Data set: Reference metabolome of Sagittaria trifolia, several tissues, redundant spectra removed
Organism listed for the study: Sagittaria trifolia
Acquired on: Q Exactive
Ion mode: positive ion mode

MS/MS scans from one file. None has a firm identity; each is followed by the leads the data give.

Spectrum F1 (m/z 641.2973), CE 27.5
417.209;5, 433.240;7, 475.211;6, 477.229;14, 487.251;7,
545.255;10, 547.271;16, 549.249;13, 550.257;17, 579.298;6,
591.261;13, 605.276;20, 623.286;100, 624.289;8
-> Ion C36H41N4O7+, likely [M+H]+ of C36H40N4O7; structure open. Class: Tetrapyrroles and derivatives. Estimated probability 0.87.
Fragment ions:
  m/z 623.286 C36H39N4O6+ (loss of H2O)
  m/z 605.276 C36H37N4O5+ (loss of 2 H2O)
  m/z 591.261 C35H35N4O5+ (loss of CH6O2)
  m/z 579.298 C35H39N4O4+ (loss of CH2O3)
  m/z 550.257 C30H36N3O7+ (loss of C6H5N)
  m/z 549.249 C33H33N4O4+ (loss of C3H8O3)
  m/z 487.251 C32H31N4O+ (loss of C4H10O6)
  m/z 433.240 C29H29N4+

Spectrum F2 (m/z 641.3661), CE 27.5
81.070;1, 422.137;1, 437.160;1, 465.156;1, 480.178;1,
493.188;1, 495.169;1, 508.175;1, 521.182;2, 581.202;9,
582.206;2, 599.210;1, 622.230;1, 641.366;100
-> Fragments with one fitting formula: 81.070 C6H9+. Formula: undetermined. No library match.

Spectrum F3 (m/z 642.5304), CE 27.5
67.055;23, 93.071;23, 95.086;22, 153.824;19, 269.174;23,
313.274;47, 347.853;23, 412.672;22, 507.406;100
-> Tentative composition C37H72NO7+. Some main peaks are unassigned, so the spectrum may be mixed.

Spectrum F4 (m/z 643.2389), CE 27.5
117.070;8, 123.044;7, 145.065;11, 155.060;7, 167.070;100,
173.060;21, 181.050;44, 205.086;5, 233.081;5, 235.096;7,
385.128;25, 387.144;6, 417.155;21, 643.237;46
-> Ion C33H39O13+, likely [M+H]+ of C33H38O13; structure open. Class: Furanoid lignans. Estimated probability 0.74.
Fragment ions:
  m/z 643.237 C33H39O13+ precursor
  m/z 417.155 C22H25O8+
  m/z 387.144 C21H23O7+
  m/z 385.128 C21H21O7+
  m/z 235.096 C13H15O4+
  m/z 233.081 C13H13O4+
  m/z 205.086 C12H13O3+
  m/z 181.050 C9H9O4+
  m/z 173.060 C11H9O2+
  m/z 167.070 C9H11O3+
  m/z 145.065 C10H9O+
  m/z 123.044 C7H7O2+
  m/z 117.070 C9H9+

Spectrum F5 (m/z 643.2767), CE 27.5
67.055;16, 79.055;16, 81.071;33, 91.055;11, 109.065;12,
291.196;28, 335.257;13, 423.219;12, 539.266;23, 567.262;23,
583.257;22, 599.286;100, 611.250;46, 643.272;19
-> Precursor loses CH4O to 611.250, CO2 to 599.286, C2H4O2 to 583.257. Fragments with one fitting formula: 109.065 C7H9O+, 91.055 C7H7+. Formula: undetermined. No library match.

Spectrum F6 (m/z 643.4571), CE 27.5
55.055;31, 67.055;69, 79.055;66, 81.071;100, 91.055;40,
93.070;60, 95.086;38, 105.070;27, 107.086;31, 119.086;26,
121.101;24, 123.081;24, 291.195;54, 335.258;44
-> Tentative composition C39H63O7+. Estimated probability 0.89.
Fragment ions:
  m/z 335.258 C21H35O3+
  m/z 291.195 C18H27O3+
  m/z 123.081 C8H11O+
  m/z 121.101 C9H13+
  m/z 119.086 C9H11+
  m/z 107.086 C8H11+
  m/z 105.070 C8H9+
  m/z 95.086 C7H11+
  m/z 93.070 C7H9+
  m/z 91.055 C7H7+
  m/z 81.071 C6H9+
  m/z 79.055 C6H7+
  m/z 67.055 C5H7+
  m/z 55.055 C4H7+

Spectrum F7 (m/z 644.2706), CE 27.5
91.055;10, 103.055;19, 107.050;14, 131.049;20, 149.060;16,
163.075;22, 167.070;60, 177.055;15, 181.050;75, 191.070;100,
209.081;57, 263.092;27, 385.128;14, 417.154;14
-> Ion C33H42NO12+, likely [M+NH4]+ of C33H38O12; structure open. Estimated probability 0.71.
Fragment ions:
  m/z 417.154 C22H25O8+
  m/z 385.128 C21H21O7+
  m/z 263.092 C14H15O5+
  m/z 209.081 C11H13O4+
  m/z 191.070 C11H11O3+
  m/z 181.050 C9H9O4+
  m/z 177.055 C10H9O3+
  m/z 167.070 C9H11O3+
  m/z 163.075 C10H11O2+
  m/z 149.060 C9H9O2+
  m/z 131.049 C9H7O+
  m/z 107.050 C7H7O+
  m/z 103.055 C8H7+
  m/z 91.055 C7H7+

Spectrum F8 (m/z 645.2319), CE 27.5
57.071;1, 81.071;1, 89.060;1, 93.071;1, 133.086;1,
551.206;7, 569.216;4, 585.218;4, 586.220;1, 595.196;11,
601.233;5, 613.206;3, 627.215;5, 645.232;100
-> Precursor loses CH4O to 613.206. Fragments with one fitting formula: 133.086 C6H13O3+, 93.071 C7H9+, 89.060 C4H9O2+. Formula: undetermined. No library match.

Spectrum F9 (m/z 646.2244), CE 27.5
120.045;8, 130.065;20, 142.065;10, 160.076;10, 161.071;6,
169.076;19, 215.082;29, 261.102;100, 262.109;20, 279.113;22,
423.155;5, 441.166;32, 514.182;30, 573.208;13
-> Precursor loses C5H8O4 to 514.182. Fragments with one fitting formula: 142.065 C10H8N+, 130.065 C9H8N+. Possible markers: 130.065 (indole methylene). Ranked ion formulas (unconfirmed): C30H36N3O13+ (score 0.17, explains 92%). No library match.

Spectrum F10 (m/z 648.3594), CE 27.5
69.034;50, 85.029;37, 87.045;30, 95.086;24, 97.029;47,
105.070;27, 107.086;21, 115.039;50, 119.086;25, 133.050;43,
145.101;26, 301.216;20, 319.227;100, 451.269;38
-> Ion C31H54NO13+, likely [M+NH4]+ of C31H50O13; structure open. Estimated probability 0.82.
Possible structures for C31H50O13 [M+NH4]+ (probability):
  CC1(CO)C(=O)CCC2(C)C3CCC4CC3(CCC12)CC4(O)COC1OC(COC2OCC(O)(CO)C2O)C(O)C(O)C1O, p=20%
  CC1(C(=O)OC2OC(CO)C(O)C(O)C2OC2OCC(O)C(O)C2O)CCCC2(C)C3CCC4CC3(CCC12)CC4(O)CO, p=11%
  other, p=69%
Fragment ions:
  m/z 451.269 C25H39O7+ (loss of C6H15NO6)
  m/z 319.227 C20H31O3+
  m/z 301.216 C20H29O2+
  m/z 145.101 C11H13+
  m/z 133.050 C5H9O4+
  m/z 119.086 C9H11+
  m/z 115.039 C5H7O3+
  m/z 107.086 C8H11+
  m/z 105.070 C8H9+
  m/z 97.029 C5H5O2+
  m/z 95.086 C7H11+
  m/z 87.045 C4H7O2+
  m/z 85.029 C4H5O2+
  m/z 69.034 C4H5O+

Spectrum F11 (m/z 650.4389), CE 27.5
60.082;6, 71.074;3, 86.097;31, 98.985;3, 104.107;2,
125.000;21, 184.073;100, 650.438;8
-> Probably PC 25:1;O, C33H65NO9P, as [M]+. Estimated probability 0.70.
Fragment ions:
  m/z 650.438 C33H65NO9P+ precursor
  m/z 184.073 C5H15NO4P+
  m/z 125.000 C2H6O4P+
  m/z 86.097 C5H12N+
  m/z 60.082 C3H10N+

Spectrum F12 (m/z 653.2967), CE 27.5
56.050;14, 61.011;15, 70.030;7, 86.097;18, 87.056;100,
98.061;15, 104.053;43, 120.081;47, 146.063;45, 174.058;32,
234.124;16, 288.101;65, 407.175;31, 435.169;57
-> Fragments with one fitting formula: 120.081 C8H10N+, 98.061 C5H8NO+, 87.056 C3H7N2O+, 86.097 C5H12N+. Possible markers: 120.081 (phenylalanine immonium), 86.097 (leucine or isoleucine immonium). Formula: undetermined. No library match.

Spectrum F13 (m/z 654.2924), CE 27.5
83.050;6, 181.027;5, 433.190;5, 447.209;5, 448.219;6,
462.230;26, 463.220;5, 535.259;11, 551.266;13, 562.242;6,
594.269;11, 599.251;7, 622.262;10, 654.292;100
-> Formula: undetermined. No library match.

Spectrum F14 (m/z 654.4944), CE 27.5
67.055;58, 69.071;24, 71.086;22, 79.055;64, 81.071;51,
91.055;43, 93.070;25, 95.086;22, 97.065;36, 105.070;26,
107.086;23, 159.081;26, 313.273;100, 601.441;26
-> Tentative composition C37H68NO8+. Estimated probability 0.61.
Fragment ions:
  m/z 313.273 C19H37O3+
  m/z 159.081 C11H11O+
  m/z 107.086 C8H11+
  m/z 105.070 C8H9+
  m/z 97.065 C6H9O+
  m/z 95.086 C7H11+
  m/z 93.070 C7H9+
  m/z 91.055 C7H7+
  m/z 81.071 C6H9+
  m/z 79.055 C6H7+
  m/z 71.086 C5H11+
  m/z 69.071 C5H9+
  m/z 67.055 C5H7+

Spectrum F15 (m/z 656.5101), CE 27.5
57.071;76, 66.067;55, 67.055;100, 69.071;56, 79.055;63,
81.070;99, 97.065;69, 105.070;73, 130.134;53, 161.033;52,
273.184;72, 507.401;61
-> [M+NH4]+ of C37H66O8; a weak lead is Bullatalicin, CCCCCCCCCCC(O)C1CCC(C(O)CCC(O)C2CCC(CCCCCCCC(O)CC3=CC(C)OC3=O)O2)O1 or something close to it. Estimated probability 0.50.
Possible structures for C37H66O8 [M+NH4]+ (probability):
  Bullatalicin, CCCCCCCCCCC(O)C1CCC(C(O)CCC(O)C2CCC(CCCCCCCC(O)CC3=CC(C)OC3=O)O2)O1, p=16%
  10-Hydroxyasimicin, CCCCCCCCCCC(O)C1CCC(C2CCC(C(O)CCCCC(O)CCCCCC(O)CC3=CC(C)OC3=O)O2)O1, p=6%
  CCCCCCCCCCC(O)C(O)CCC(O)C1CCC(C2CCC(CCCCCCCC(O)CC3=CC(C)OC3=O)O2)O1, p=5%
  Gigantecin, CCCCCCCCCCCCC(O)C1CCC(C(O)CCC(O)C2CCC(CCCCCC(O)CC3=CC(C)OC3=O)O2)O1, p=5%
  other, p=68%
Fragment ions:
  m/z 105.070 C8H9+
  m/z 97.065 C6H9O+
  m/z 81.070 C6H9+
  m/z 79.055 C6H7+
  m/z 69.071 C5H9+
  m/z 67.055 C5H7+
  m/z 57.071 C4H9+
